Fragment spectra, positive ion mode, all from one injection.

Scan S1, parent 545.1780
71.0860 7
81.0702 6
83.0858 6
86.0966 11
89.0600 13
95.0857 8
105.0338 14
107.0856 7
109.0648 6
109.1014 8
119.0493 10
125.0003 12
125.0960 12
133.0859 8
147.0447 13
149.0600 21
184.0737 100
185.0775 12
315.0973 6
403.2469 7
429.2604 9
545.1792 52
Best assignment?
By mass alone: 133.0859 C6H13O3+, 125.0960 C8H13O+, 109.1014 C8H13+, 109.0648 C7H9O+, 107.0856 C8H11+, 95.0857 C7H11+, 89.0600 C4H9O2+, 86.0966 C5H12N+, 83.0858 C6H11+, 81.0702 C6H9+, 71.0860 C5H11+. Tentative formulas, best first: C26H29N2O11+ (score 0.08, explains 87%). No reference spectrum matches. RT = 5.1 min

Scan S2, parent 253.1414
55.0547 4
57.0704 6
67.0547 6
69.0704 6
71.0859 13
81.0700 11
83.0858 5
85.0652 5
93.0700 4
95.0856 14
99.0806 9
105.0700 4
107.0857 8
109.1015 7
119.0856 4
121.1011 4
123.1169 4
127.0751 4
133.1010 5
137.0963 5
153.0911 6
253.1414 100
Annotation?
Best ion formula, uncertain: C12H22NaO4+. RT = 5.1 min.
Peak formulas, by exact mass: 55.0547 C4H7+; 57.0704 C4H9+; 67.0547 C5H7+; 69.0704 C5H9+; 71.0859 C5H11+; 81.0700 C6H9+; 83.0858 C6H11+; 85.0652 C5H9O+; 93.0700 C7H9+; 95.0856 C7H11+; 99.0806 C6H11O+; 105.0700 C8H9+; 107.0857 C8H11+; 109.1015 C8H13+; 119.0856 C9H11+; 121.1011 C9H13+; 123.1169 C9H15+; 127.0751 C7H11O2+; 133.1010 C10H13+; 137.0963 C9H13O+; 153.0911 C9H13O2+; 253.1414 precursor

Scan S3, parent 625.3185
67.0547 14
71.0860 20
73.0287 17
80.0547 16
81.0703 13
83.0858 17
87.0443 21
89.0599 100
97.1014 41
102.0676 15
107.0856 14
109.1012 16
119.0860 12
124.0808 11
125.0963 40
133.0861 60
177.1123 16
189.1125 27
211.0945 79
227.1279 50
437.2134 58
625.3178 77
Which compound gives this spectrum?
Best ion formula, uncertain: C30H50NaO12+. RT = 5.1 min.
Peak formulas, by exact mass: 67.0547 C5H7+; 71.0860 C5H11+; 73.0287 C3H5O2+; 81.0703 C6H9+; 83.0858 C6H11+; 87.0443 C4H7O2+; 89.0599 C4H9O2+; 97.1014 C7H13+; 107.0856 C8H11+; 109.1012 C8H13+; 119.0860 C9H11+; 125.0963 C8H13O+; 133.0861 C6H13O3+; 177.1123 C8H17O4+; 189.1125 C9H17O4+; 211.0945 C9H16NaO4+; 227.1279 C12H19O4+; 437.2134 C21H34NaO8+; 625.3178 precursor

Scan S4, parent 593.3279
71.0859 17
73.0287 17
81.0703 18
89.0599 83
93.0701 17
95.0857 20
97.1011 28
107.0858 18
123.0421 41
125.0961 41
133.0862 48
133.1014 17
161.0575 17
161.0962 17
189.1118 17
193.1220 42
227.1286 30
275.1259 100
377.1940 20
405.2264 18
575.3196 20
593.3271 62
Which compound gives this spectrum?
Best ion formula, uncertain: C30H50NaO10+. This ion alone may not settle the call. RT = 5.1 min.
Peak formulas, by exact mass: 71.0859 C5H11+; 73.0287 C3H5O2+; 81.0703 C6H9+; 89.0599 C4H9O2+; 93.0701 C7H9+; 95.0857 C7H11+; 97.1011 C7H13+; 107.0858 C8H11+; 123.0421 C5H8NaO2+; 125.0961 C8H13O+; 133.0862 C6H13O3+; 133.1014 C10H13+; 161.0575 C8H10NaO2+; 161.0962 C11H13O+; 189.1118 C9H17O4+; 193.1220 C12H17O2+; 227.1286 C12H19O4+; 275.1259 C14H20NaO4+; 377.1940 C19H30NaO6+; 575.3196 C30H48NaO9+; 593.3271 precursor

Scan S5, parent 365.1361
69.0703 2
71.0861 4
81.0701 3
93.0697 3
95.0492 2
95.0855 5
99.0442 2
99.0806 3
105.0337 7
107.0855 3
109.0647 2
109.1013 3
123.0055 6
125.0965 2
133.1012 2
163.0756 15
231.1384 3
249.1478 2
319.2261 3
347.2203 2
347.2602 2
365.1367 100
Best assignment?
By mass alone: 133.1012 C10H13+, 125.0965 C8H13O+, 109.1013 C8H13+, 109.0647 C7H9O+, 107.0855 C8H11+, 99.0806 C6H11O+, 99.0442 C5H7O2+, 95.0855 C7H11+, 95.0492 C6H7O+, 93.0697 C7H9+, 81.0701 C6H9+, 71.0861 C5H11+, 69.0703 C5H9+. Tentative formulas, best first: C20H22NaO5+ (score 0.20, explains 88%). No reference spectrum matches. RT = 5.1 min

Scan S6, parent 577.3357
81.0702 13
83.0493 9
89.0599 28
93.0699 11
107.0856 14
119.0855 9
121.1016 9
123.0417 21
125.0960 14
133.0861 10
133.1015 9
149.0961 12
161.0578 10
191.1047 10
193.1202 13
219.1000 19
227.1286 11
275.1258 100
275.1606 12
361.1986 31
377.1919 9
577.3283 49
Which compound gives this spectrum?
Best ion formula, uncertain: C30H50NaO9+. RT = 5.1 min.
Peak formulas, by exact mass: 81.0702 C6H9+; 83.0493 C5H7O+; 89.0599 C4H9O2+; 93.0699 C7H9+; 107.0856 C8H11+; 119.0855 C9H11+; 121.1016 C9H13+; 123.0417 C5H8NaO2+; 125.0960 C8H13O+; 133.0861 C6H13O3+; 133.1015 C10H13+; 149.0961 C10H13O+; 161.0578 C8H10NaO2+; 191.1047 C10H16NaO2+; 193.1202 C10H18NaO2+; 219.1000 C11H16NaO3+; 227.1286 C12H19O4+; 275.1258 C14H20NaO4+; 361.1986 C19H30NaO5+

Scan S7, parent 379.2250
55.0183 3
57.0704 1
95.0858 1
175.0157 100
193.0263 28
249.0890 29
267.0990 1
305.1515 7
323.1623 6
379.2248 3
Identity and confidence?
Tentative formulas, best first: C18H36O6P+ (score 0.57, explains 100%). If right, neutral C18H35O6P, [M+H]+. Assuming C18H36O6P+: peaks explained: 323.1623 C14H28O6P+, 305.1515 C14H26O5P+, 249.0890 C10H18O5P+, 193.0263 C6H10O5P+, 175.0157 C6H8O4P+. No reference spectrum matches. RT = 5.1 min

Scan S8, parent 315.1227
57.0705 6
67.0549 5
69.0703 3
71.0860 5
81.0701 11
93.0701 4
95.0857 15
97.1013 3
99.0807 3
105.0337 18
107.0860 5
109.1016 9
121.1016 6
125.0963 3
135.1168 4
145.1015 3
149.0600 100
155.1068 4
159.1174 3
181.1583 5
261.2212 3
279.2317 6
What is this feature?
Tentatively Diethylene glycol dibenzoate, O=C(OCCOCCOC(=O)c1ccccc1)c1ccccc1 (C18H18O5, [M+H]+). RT = 5.1 min.
Structure candidates for C18H18O5 [M+H]+, most likely first: Diethylene glycol dibenzoate, O=C(OCCOCCOC(=O)c1ccccc1)c1ccccc1: 0.64; none of these: 0.36
Peak formulas, by exact mass: 57.0705 C4H9+; 67.0549 C5H7+; 71.0860 C5H11+; 81.0701 C6H9+; 93.0701 C7H9+; 95.0857 C7H11+; 105.0337 C7H5O+; 107.0860 C8H11+; 109.1016 C8H13+; 121.1016 C9H13+; 149.0600 C9H9O2+

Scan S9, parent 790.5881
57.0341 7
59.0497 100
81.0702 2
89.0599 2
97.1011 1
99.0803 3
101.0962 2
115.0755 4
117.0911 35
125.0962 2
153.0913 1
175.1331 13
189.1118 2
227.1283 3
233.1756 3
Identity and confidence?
[M+NH4]+ of C39H80O14, probably CC(O)COC(C)COC(C)COC(C)COC(C)COC(C)COC(C)COC(C)COC(C)COC(C)COC(C)COC(C)COC(C)CO. Class: Organooxygen compounds. RT = 5.2 min.
Structure candidates for C39H80O14 [M+NH4]+, most likely first: CC(O)COC(C)COC(C)COC(C)COC(C)COC(C)COC(C)COC(C)COC(C)COC(C)COC(C)COC(C)COC(C)CO: 0.77; none of these: 0.23
Peak formulas, by exact mass: 57.0341 C3H5O+; 59.0497 C3H7O+; 117.0911 C6H13O2+; 175.1331 C9H19O3+

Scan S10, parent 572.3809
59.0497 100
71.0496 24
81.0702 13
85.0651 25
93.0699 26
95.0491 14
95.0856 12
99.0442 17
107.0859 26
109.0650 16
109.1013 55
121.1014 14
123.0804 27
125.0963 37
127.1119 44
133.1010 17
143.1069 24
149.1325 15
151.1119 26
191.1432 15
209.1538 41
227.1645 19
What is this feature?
By mass alone: 151.1119 C10H15O+, 149.1325 C11H17+, 143.1069 C8H15O2+, 133.1010 C10H13+, 127.1119 C8H15O+, 125.0963 C8H13O+, 123.0804 C8H11O+, 121.1014 C9H13+, 109.1013 C8H13+, 109.0650 C7H9O+, 107.0859 C8H11+, 99.0442 C5H7O2+, 95.0856 C7H11+, 95.0491 C6H7O+, 93.0699 C7H9+, 85.0651 C5H9O+, 81.0702 C6H9+, 71.0496 C4H7O+, 59.0497 C3H7O+. Tentative formulas, best first: C30H54NO9+ (score 0.45, explains 100%). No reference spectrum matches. RT = 5.2 min

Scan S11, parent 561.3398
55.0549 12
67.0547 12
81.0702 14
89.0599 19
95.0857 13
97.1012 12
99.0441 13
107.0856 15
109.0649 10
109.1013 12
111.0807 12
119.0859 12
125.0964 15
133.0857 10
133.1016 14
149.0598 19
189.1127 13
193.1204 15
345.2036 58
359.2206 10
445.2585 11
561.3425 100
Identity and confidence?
Likely formula C30H50O8 ([M+Na]+, ion C30H50NaO8+). RT = 5.2 min.
Peak formulas, by exact mass: 55.0549 C4H7+; 67.0547 C5H7+; 81.0702 C6H9+; 95.0857 C7H11+; 97.1012 C7H13+; 99.0441 C5H7O2+; 107.0856 C8H11+; 109.0649 C7H9O+; 109.1013 C8H13+; 111.0807 C7H11O+; 119.0859 C9H11+; 125.0964 C8H13O+; 133.1016 C10H13+; 149.0598 C9H9O2+; 189.1127 C9H17O4+; 193.1204 C10H18NaO2+; 345.2036 C19H30NaO4+; 359.2206 C20H32NaO4+; 561.3425 precursor

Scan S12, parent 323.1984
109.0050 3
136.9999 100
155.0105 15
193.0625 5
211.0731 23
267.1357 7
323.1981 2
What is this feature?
[M+H]+ of C15H31O5P, probably butyl 3-dibutoxyphosphorylpropanoate, CCCCOC(=O)CCP(=O)(OCCCC)OCCCC. Class: Organic phosphonic acids and derivatives. RT = 5.2 min.
Structure candidates for C15H31O5P [M+H]+, most likely first: butyl 3-dibutoxyphosphorylpropanoate, CCCCOC(=O)CCP(=O)(OCCCC)OCCCC: 0.73; none of these: 0.27
Peak formulas, by exact mass: 136.9999 C3H6O4P+; 155.0105 C3H8O5P+; 193.0625 C7H14O4P+; 211.0731 C7H16O5P+; 267.1357 C11H24O5P+; 323.1981 precursor

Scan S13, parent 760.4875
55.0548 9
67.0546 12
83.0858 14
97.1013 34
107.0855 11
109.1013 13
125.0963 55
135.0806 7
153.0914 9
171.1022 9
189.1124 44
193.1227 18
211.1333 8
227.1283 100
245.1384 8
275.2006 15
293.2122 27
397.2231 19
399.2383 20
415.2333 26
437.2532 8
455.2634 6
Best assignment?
Likely formula C39H66O13 ([M+NH4]+, ion C39H70NO13+). RT = 5.2 min.
Peak formulas, by exact mass: 55.0548 C4H7+; 67.0546 C5H7+; 83.0858 C6H11+; 97.1013 C7H13+; 107.0855 C8H11+; 109.1013 C8H13+; 125.0963 C8H13O+; 135.0806 C9H11O+; 153.0914 C9H13O2+; 171.1022 C9H15O3+; 189.1124 C9H17O4+; 193.1227 C12H17O2+; 211.1333 C12H19O3+; 227.1283 C12H19O4+; 245.1384 C12H21O5+; 275.2006 C18H27O2+; 293.2122 C18H29O3+; 397.2231 C21H33O7+; 399.2383 C21H35O7+; 415.2333 C21H35O8+; 437.2532 C24H37O7+; 455.2634 C24H39O8+

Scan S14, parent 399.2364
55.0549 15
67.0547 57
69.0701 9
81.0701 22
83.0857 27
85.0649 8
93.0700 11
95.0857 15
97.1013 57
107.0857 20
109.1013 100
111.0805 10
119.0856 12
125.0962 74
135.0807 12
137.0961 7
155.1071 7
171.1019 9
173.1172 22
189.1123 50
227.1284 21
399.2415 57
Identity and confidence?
By mass alone: 173.1172 C9H17O3+, 171.1019 C9H15O3+, 155.1071 C9H15O2+, 137.0961 C9H13O+, 135.0807 C9H11O+, 125.0962 C8H13O+, 119.0856 C9H11+, 111.0805 C7H11O+, 109.1013 C8H13+, 107.0857 C8H11+, 97.1013 C7H13+, 95.0857 C7H11+, 93.0700 C7H9+, 85.0649 C5H9O+, 83.0857 C6H11+, 81.0701 C6H9+, 69.0701 C5H9+, 67.0547 C5H7+, 55.0549 C4H7+. No confident formula. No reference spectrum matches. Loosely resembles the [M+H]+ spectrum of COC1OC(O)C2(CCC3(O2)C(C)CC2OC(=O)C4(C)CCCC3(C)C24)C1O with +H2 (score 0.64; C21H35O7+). RT = 5.2 min

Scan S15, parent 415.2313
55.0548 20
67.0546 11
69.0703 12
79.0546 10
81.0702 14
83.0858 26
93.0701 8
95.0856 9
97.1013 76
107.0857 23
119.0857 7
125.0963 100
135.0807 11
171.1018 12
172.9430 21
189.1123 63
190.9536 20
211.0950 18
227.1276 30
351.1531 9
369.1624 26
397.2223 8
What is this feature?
By mass alone: 171.1018 C9H15O3+, 135.0807 C9H11O+, 125.0963 C8H13O+, 119.0857 C9H11+, 107.0857 C8H11+, 97.1013 C7H13+, 95.0856 C7H11+, 93.0701 C7H9+, 83.0858 C6H11+, 81.0702 C6H9+, 79.0546 C6H7+, 69.0703 C5H9+, 67.0546 C5H7+, 55.0548 C4H7+. Tentative formulas, best first: C21H35O8+ (score 0.43, explains 77%). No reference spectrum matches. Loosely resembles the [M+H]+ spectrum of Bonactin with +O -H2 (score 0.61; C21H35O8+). RT = 5.2 min

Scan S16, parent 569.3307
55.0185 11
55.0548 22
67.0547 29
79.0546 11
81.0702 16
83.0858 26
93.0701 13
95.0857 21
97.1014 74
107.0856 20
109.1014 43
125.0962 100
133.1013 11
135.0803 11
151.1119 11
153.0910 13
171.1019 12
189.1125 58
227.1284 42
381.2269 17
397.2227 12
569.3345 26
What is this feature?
Best ion formula, uncertain: C28H50NaO10+. This spectrum alone may not be enough to confirm it. RT = 5.2 min.
Peak formulas, by exact mass: 55.0185 C3H3O+; 55.0548 C4H7+; 67.0547 C5H7+; 79.0546 C6H7+; 81.0702 C6H9+; 83.0858 C6H11+; 93.0701 C7H9+; 95.0857 C7H11+; 97.1014 C7H13+; 107.0856 C8H11+; 109.1014 C8H13+; 125.0962 C8H13O+; 133.1013 C10H13+; 135.0803 C9H11O+; 151.1119 C10H15O+; 153.0910 C9H13O2+; 171.1019 C9H15O3+; 189.1125 C9H17O4+; 227.1284 C12H19O4+; 381.2269 C21H33O6+; 397.2227 C21H33O7+; 569.3345 precursor

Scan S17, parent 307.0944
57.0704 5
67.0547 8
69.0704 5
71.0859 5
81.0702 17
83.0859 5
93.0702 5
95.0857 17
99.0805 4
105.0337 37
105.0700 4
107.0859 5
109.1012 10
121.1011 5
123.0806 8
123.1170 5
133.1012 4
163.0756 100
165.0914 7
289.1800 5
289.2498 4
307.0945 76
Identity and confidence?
Likely formula C17H16O4 ([M+Na]+, ion C17H16NaO4+). RT = 5.2 min.
Structure candidates for C17H16O4 [M+Na]+, most likely first: CC(COC(=O)c1ccccc1)OC(=O)c1ccccc1: 0.47; 3-benzoyloxypropyl benzoate, O=C(OCCCOC(=O)c1ccccc1)c1ccccc1: 0.14; none of these: 0.39
Peak formulas, by exact mass: 57.0704 C4H9+; 67.0547 C5H7+; 69.0704 C5H9+; 71.0859 C5H11+; 81.0702 C6H9+; 83.0859 C6H11+; 93.0702 C7H9+; 95.0857 C7H11+; 99.0805 C6H11O+; 105.0337 C7H5O+; 105.0700 C8H9+; 107.0859 C8H11+; 121.1011 C9H13+; 123.0806 C8H11O+; 133.1012 C10H13+; 163.0756 C10H11O2+; 165.0914 C10H13O2+; 307.0945 precursor

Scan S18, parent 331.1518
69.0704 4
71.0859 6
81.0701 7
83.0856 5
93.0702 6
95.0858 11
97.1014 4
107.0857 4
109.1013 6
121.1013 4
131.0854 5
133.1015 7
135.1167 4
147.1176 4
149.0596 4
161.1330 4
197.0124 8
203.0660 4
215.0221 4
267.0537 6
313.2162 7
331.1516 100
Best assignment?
Best ion formula, uncertain: C17H24NaO5+. RT = 5.3 min.
Peak formulas, by exact mass: 69.0704 C5H9+; 71.0859 C5H11+; 81.0701 C6H9+; 83.0856 C6H11+; 93.0702 C7H9+; 95.0858 C7H11+; 97.1014 C7H13+; 107.0857 C8H11+; 109.1013 C8H13+; 121.1013 C9H13+; 131.0854 C10H11+; 133.1015 C10H13+; 135.1167 C10H15+; 147.1176 C11H15+; 149.0596 C9H9O2+; 161.1330 C12H17+; 331.1516 precursor

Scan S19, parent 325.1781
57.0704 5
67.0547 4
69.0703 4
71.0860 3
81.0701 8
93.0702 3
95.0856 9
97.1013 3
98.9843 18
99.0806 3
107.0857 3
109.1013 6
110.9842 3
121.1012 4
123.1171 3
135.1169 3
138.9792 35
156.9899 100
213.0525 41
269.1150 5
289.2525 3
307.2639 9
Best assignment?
Likely formula C14H29O6P ([M+H]+, ion C14H30O6P+). RT = 5.3 min.
Peak formulas, by exact mass: 57.0704 C4H9+; 67.0547 C5H7+; 81.0701 C6H9+; 95.0856 C7H11+; 98.9843 H4O4P+; 109.1013 C8H13+; 138.9792 C2H4O5P+; 156.9899 C2H6O6P+; 213.0525 C6H14O6P+; 269.1150 C10H22O6P+

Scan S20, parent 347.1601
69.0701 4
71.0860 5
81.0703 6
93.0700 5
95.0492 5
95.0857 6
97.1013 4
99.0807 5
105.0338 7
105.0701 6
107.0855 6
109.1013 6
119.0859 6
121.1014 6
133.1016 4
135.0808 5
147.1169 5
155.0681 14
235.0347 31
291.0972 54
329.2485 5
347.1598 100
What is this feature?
Likely formula C14H29O6P ([M+Na]+, ion C14H29NaO6P+). This ion alone may not settle the call. RT = 5.3 min.
Peak formulas, by exact mass: 69.0701 C5H9+; 71.0860 C5H11+; 81.0703 C6H9+; 93.0700 C7H9+; 95.0492 C6H7O+; 95.0857 C7H11+; 97.1013 C7H13+; 99.0807 C6H11O+; 105.0338 C7H5O+; 105.0701 C8H9+; 107.0855 C8H11+; 109.1013 C8H13+; 119.0859 C9H11+; 121.1014 C9H13+; 133.1016 C10H13+; 135.0808 C9H11O+; 147.1169 C11H15+; 155.0681 C6H12NaO3+; 235.0347 C6H13NaO6P+; 291.0972 C10H21NaO6P+; 347.1598 precursor

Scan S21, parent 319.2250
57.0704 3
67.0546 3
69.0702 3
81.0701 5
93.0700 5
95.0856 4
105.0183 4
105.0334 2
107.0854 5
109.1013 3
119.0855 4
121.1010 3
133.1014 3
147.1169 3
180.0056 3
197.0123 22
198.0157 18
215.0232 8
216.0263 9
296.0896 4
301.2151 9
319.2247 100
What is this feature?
The ion is C18H32NaO3+. This ion alone may not settle the call. RT = 5.3 min

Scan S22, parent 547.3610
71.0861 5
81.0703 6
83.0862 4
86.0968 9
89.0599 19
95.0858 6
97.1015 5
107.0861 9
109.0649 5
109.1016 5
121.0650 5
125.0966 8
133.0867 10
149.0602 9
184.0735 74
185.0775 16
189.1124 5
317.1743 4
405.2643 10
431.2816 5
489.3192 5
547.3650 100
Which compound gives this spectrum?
By mass alone: 133.0867 C6H13O3+, 125.0966 C8H13O+, 121.0650 C8H9O+, 109.1016 C8H13+, 109.0649 C7H9O+, 107.0861 C8H11+, 97.1015 C7H13+, 95.0858 C7H11+, 89.0599 C4H9O2+, 86.0968 C5H12N+, 83.0862 C6H11+, 81.0703 C6H9+, 71.0861 C5H11+. Possible markers: 89.0599 (polyethylene glycol unit). No confident formula. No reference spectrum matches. RT = 5.3 min

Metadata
Organism: Homo sapiens
Instrument: Q Exactive
Preparation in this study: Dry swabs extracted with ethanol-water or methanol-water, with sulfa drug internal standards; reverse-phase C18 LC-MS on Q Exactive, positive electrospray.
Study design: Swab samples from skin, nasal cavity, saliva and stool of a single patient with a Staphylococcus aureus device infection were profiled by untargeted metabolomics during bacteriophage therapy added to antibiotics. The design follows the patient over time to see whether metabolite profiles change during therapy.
This injection: extract: methanol-water (4:1); time: day 25; treatment: bacteriophage therapy with antibiotics; clinical group: Staphylococcus aureus device infection; method: C18 reverse phase, positive ESI, Q Exactive; material: saliva swab
Title: Bacteriophage
